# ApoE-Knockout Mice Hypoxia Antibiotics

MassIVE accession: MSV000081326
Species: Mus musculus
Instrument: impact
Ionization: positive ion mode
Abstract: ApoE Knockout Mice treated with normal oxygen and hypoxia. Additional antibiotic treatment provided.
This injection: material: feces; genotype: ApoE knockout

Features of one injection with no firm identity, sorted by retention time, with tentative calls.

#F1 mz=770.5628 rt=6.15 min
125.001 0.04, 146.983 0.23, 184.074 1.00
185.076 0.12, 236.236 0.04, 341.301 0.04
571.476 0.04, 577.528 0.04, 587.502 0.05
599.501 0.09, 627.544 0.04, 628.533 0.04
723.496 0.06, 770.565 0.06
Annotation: Ion C43H81NO8P+, likely [M+H]+ of C43H80NO8P; structure open. Class: Glycerophospholipids.
Fragment ions: 146.983 C4H4O4P+ | 571.476 C37H63O4+ | 587.502 C38H67O4+ | 599.501 C39H67O4+ | 770.565 precursor

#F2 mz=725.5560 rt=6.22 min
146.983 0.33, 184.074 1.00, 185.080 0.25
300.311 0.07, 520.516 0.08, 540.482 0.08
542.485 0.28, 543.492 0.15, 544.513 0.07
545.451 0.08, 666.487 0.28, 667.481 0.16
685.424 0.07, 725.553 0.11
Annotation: A weak lead: SM 36:4;O2, C41H77N2O6P, [M+H]+.
Fragment ions: 146.983 C4H4O4P+ | 666.487 C38H69NO6P+ (C3H9N lost) | 667.481 C37H68N2O6P+ (C4H10 lost) | 725.553 precursor

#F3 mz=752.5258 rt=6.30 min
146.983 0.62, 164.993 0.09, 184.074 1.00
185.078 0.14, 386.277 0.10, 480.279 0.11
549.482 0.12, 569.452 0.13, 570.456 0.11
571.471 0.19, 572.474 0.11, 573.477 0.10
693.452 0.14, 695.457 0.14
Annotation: Probably PC 34:5, C42H74NO8P, as [M+H]+. This scan alone may not settle the call.
Fragment ions: 146.983 C4H4O4P+ | 164.993 C4H6O5P+ | 184.074 C5H15NO4P+ | 571.471 C37H63O4+ | 572.474 C33H67NO4P+ | 693.452 C39H66O8P+ (C3H9N lost) | 695.457 C39H68O8P+ (C3H7N lost)
